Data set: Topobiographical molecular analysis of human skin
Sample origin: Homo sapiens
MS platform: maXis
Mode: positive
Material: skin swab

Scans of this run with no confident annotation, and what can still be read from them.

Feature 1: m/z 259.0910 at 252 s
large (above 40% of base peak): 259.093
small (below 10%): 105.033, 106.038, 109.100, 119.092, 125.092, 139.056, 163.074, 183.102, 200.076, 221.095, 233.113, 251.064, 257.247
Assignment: Best ion formula, uncertain: C13H16NaO4+. Another ion of the same compound would help confirm this.

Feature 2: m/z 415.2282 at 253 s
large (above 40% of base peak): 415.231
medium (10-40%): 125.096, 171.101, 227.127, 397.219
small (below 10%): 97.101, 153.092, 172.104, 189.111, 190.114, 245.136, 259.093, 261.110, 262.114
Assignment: Best ion formula, uncertain: C21H35O8+. Another ion of the same compound would help confirm this. (p = 0.74).
Peak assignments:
  415.231 C21H35O8+ precursor
  397.219 C21H33O7+ (loss of H2O)
  245.136 C12H21O5+
  227.127 C12H19O4+
  189.111 C9H17O4+
  171.101 C9H15O3+
  153.092 C9H13O2+
  125.096 C8H13O+
  97.101 C7H13+

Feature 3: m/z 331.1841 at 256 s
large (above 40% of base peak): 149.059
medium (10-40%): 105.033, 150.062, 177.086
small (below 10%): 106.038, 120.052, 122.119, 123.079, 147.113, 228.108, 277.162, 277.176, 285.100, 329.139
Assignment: Best ion formula, uncertain: C18H28NaO4+. A better scan would help confirm this. (p = 0.80).
Peak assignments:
  177.086 C9H14NaO2+
  149.059 C9H9O2+
  105.033 C7H5O+

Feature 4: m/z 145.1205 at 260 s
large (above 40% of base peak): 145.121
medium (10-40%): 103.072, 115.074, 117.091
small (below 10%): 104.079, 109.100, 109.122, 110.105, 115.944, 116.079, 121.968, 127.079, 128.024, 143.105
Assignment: Best ion formula, uncertain: C8H17O2+. A better scan would help confirm this.

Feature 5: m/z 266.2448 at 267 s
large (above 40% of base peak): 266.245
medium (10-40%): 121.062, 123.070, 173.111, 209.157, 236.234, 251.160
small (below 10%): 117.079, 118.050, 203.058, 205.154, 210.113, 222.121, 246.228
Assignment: Best ion formula, uncertain: C17H32NO+. A better scan would help confirm this.

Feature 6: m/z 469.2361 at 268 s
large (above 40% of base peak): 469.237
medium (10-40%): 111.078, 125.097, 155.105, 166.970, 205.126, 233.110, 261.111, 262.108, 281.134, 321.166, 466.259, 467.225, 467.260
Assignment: Best ion formula, uncertain: C22H38NaO9+. Another ion of the same compound would help confirm this.

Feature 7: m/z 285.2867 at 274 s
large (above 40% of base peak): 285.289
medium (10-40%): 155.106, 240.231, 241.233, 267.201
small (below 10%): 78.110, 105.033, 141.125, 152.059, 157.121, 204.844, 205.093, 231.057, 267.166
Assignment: Best ion formula, uncertain: C17H37N2O+. A better scan would help confirm this.

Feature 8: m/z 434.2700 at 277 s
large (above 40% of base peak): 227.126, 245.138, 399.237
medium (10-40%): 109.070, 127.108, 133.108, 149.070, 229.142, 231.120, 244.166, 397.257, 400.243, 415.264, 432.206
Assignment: C21H40NO8+; most likely C21H36O8 as [M+NH4]+. No structure assigned. A better scan would help confirm this. (p = 0.71).
Peak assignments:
  399.237 C21H35O7+ (loss of H2O + NH3)
  245.138 C12H21O5+
  231.120 C11H19O5+
  229.142 C12H21O4+
  227.126 C12H19O4+

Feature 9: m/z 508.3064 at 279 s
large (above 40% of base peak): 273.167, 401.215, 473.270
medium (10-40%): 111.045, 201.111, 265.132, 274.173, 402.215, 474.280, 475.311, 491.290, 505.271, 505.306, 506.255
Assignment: C24H46NO10+; most likely C24H42O10 as [M+NH4]+. No structure assigned. A better scan would help confirm this. (p = 0.78).
Structure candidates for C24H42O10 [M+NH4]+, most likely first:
  O=C(CCCCC(=O)OCCCCOC(=O)CCCCC(=O)OCCCCO)OCCCCO (30%)
  none of these (70%)
Peak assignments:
  473.270 C24H41O9+ (loss of H2O + NH3)
  273.167 C14H25O5+
  201.111 C10H17O4+
  111.045 C6H7O2+

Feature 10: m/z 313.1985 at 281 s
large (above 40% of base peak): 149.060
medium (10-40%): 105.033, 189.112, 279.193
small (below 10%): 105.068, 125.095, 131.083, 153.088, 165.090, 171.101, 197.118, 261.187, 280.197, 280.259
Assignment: Best ion formula, uncertain: C17H29O5+. A better scan would help confirm this. (p = 0.76).
Structure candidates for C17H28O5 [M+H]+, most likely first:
  Arteether, CCOC1OC2OC3(C)CCC4C(C)CCC(C1C)C24OO3 (25%)
  7-O-methylkoninginin D, CCCCCCC(O)C1CC(OC)C2=C(O1)C(O)CCC2=O (4%)
  none of these (71%)
Peak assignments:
  189.112 C9H17O4+
  171.101 C9H15O3+
  165.090 C10H13O2+
  153.088 C9H13O2+
  149.060 C9H9O2+
  131.083 C10H11+
  125.095 C8H13O+
  105.068 C8H9+
  105.033 C7H5O+

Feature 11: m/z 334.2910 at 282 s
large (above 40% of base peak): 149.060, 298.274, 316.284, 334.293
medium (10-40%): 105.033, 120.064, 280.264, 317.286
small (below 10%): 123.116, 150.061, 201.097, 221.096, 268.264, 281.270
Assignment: Best ion formula, uncertain: C18H40NO4+. Another ion of the same compound would help confirm this. (p = 0.64).
Peak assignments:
  334.293 C18H40NO4+ precursor
  316.284 C18H38NO3+ (loss of H2O)
  298.274 C18H36NO2+ (loss of 2 H2O)
  280.264 C18H34NO+ (loss of 3 H2O)
  268.264 C17H34NO+ (loss of CH6O3)
  123.116 C9H15+
  120.064 C4H10NO3+

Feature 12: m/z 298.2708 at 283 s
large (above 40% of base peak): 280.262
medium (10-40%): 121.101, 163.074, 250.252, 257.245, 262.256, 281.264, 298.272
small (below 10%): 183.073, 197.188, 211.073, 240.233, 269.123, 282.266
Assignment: Best ion formula, uncertain: C18H36NO2+. A better scan would help confirm this. (p = 0.87).
Peak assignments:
  298.272 C18H36NO2+ precursor
  280.262 C18H34NO+ (loss of H2O)
  257.245 C16H33O2+ (loss of C2H3N)
  250.252 C17H32N+ (loss of CH4O2)
  240.233 C15H30NO+ (loss of C3H6O)
  197.188 C13H25O+
  121.101 C9H13+

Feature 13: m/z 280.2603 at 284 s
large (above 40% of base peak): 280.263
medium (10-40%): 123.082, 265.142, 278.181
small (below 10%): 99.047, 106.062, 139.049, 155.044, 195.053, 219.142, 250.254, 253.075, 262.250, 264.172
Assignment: Best ion formula, uncertain: C18H34NO+. A better scan would help confirm this.

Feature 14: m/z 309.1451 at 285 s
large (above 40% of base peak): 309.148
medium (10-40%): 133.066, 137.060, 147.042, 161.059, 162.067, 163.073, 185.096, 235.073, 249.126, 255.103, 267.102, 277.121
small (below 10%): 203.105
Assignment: Reads as calcium adduct ion (CaC12H29O4S+). (p = 0.55)

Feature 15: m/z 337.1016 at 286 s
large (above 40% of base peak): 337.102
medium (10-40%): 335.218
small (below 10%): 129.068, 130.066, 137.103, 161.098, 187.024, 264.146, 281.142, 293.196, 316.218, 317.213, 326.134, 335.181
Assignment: Best ion formula, uncertain: C18H18NaO5+. Another ion of the same compound would help confirm this.

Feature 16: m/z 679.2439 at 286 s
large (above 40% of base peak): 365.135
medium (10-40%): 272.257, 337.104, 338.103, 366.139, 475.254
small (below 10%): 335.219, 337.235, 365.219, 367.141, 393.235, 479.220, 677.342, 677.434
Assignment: Best ion formula, uncertain: C35H35N8O5S+. (p = 0.58).
Structure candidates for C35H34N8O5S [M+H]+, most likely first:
  [C-]#[N+]C(=Cc1cc2c(s1)-c1ccc(N(C)CCOC(=O)NCc3ccc(COc4nc(N)nc5nc[nH]c45)cc3)cc1C2(C)C)C(=O)OC (21%)
  COC(=O)C(C#N)=Cc1cc2c(s1)-c1ccc(N(C)CCOC(=O)NCc3ccc(COc4nc(N)nc5nc[nH]c45)cc3)cc1C2(C)C (11%)
  none of these (68%)

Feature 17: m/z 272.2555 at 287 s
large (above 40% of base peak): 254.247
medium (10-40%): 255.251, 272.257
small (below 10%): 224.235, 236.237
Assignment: Best ion formula, uncertain: C16H34NO2+. A better scan would help confirm this. (p = 0.82).
Peak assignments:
  272.257 C16H34NO2+ precursor
  254.247 C16H32NO+ (loss of H2O)
  236.237 C16H30N+ (loss of 2 H2O)
  224.235 C15H30N+ (loss of CH4O2)

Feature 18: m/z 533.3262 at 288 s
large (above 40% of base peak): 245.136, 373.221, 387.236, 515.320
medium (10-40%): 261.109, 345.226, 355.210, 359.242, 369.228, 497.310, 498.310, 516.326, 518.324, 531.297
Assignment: C27H49O10+; most likely C27H48O10 as [M+H]+. No structure assigned. A better scan would help confirm this. (p = 0.70).
Peak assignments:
  515.320 C27H47O9+ (loss of H2O)
  497.310 C27H45O8+ (loss of 2 H2O)
  387.236 C20H35O7+
  373.221 C19H33O7+
  369.228 C20H33O6+
  359.242 C19H35O6+
  355.210 C19H31O6+
  345.226 C18H33O6+
  261.109 C15H17O4+
  245.136 C12H21O5+

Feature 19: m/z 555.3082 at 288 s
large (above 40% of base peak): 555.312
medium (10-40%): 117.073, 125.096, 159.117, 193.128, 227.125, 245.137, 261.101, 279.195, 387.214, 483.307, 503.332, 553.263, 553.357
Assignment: Best ion formula, uncertain: C27H48NaO10+. Another ion of the same compound would help confirm this.

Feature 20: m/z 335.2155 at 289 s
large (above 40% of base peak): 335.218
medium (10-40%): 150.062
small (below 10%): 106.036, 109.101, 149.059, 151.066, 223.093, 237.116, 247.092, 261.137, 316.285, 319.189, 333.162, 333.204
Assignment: Best ion formula, uncertain: C18H32NaO4+. Another ion of the same compound would help confirm this.

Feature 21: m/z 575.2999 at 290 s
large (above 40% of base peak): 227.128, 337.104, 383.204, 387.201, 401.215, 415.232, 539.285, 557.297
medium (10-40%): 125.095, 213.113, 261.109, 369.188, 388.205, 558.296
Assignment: Best ion formula, uncertain: C28H47O12+.
Peak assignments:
  557.297 C28H45O11+ (loss of H2O)
  539.285 C28H43O10+ (loss of 2 H2O)
  415.232 C21H35O8+
  401.215 C20H33O8+
  387.201 C19H31O8+
  383.204 C20H31O7+
  369.188 C19H29O7+
  261.109 C15H17O4+
  227.128 C12H19O4+
  213.113 C11H17O4+
  125.095 C8H13O+

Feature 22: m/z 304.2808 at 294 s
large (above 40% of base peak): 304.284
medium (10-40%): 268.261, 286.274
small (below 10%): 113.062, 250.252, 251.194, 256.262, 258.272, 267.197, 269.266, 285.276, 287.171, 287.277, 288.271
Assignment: Best ion formula, uncertain: C17H38NO3+. A better scan would help confirm this. (p = 0.83).
Peak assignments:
  304.284 C17H38NO3+ precursor
  286.274 C17H36NO2+ (loss of H2O)
  268.261 C17H34NO+ (loss of 2 H2O)
  256.262 C16H34NO+ (loss of CH4O2)
  250.252 C17H32N+ (loss of 3 H2O)

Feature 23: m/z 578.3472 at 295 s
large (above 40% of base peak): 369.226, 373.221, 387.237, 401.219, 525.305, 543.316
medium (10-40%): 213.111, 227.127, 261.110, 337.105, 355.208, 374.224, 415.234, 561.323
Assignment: Best ion formula, uncertain: C28H52NO11+.
Peak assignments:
  561.323 C28H49O11+ (loss of NH3)
  543.316 C28H47O10+ (loss of H2O + NH3)
  525.305 C28H45O9+ (loss of 2 H2O + NH3)
  415.234 C21H35O8+
  401.219 C20H33O8+
  387.237 C20H35O7+
  373.221 C19H33O7+
  369.226 C20H33O6+
  355.208 C19H31O6+
  261.110 C15H17O4+
  227.127 C12H19O4+
  213.111 C11H17O4+

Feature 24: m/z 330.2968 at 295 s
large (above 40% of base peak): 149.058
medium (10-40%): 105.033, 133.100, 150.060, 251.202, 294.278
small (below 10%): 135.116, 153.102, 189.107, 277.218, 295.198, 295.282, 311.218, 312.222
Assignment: Best ion formula, uncertain: C19H40NO3+. A better scan would help confirm this.

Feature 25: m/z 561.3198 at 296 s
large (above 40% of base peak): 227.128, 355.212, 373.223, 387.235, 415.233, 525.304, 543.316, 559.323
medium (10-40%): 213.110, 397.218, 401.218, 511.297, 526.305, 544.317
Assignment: Best ion formula, uncertain: C28H49O11+.
Peak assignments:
  543.316 C28H47O10+ (loss of H2O)
  525.304 C28H45O9+ (loss of 2 H2O)
  415.233 C21H35O8+
  401.218 C20H33O8+
  397.218 C21H33O7+
  387.235 C20H35O7+
  373.223 C19H33O7+
  355.212 C19H31O6+
  227.128 C12H19O4+
  213.110 C11H17O4+

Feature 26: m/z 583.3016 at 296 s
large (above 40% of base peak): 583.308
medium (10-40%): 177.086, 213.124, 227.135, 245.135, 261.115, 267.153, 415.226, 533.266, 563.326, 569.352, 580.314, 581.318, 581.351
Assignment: Best ion formula, uncertain: C28H48NaO11+. Another ion of the same compound would help confirm this.

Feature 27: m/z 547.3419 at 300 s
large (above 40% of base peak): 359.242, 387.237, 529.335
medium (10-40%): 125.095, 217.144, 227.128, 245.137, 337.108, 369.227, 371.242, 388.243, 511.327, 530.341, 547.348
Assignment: C28H51O10+; most likely C28H50O10 as [M+H]+. No structure assigned. A better scan would help confirm this. (p = 0.70).
Peak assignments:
  547.348 C28H51O10+ precursor
  529.335 C28H49O9+ (loss of H2O)
  511.327 C28H47O8+ (loss of 2 H2O)
  387.237 C20H35O7+
  371.242 C20H35O6+
  369.227 C20H33O6+
  359.242 C19H35O6+
  337.108 C13H21O10+
  245.137 C12H21O5+
  227.128 C12H19O4+
  217.144 C11H21O4+
  125.095 C8H13O+

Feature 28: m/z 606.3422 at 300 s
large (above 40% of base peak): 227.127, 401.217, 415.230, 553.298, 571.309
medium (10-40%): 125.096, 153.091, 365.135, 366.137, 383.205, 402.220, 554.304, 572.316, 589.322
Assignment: Best ion formula, uncertain: C29H52NO12+. (p = 0.82).
Peak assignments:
  589.322 C29H49O12+ (loss of NH3)
  571.309 C29H47O11+ (loss of H2O + NH3)
  553.298 C29H45O10+ (loss of 2 H2O + NH3)
  415.230 C21H35O8+
  401.217 C20H33O8+
  383.205 C20H31O7+
  366.137 C14H24NO10+
  227.127 C12H19O4+
  153.091 C9H13O2+
  125.096 C8H13O+

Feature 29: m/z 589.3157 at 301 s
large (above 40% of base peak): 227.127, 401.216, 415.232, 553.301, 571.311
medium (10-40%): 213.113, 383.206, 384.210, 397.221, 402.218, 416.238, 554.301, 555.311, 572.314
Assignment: Best ion formula, uncertain: C29H49O12+.
Peak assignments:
  571.311 C29H47O11+ (loss of H2O)
  553.301 C29H45O10+ (loss of 2 H2O)
  415.232 C21H35O8+
  401.216 C20H33O8+
  397.221 C21H33O7+
  383.206 C20H31O7+
  227.127 C12H19O4+
  213.113 C11H17O4+
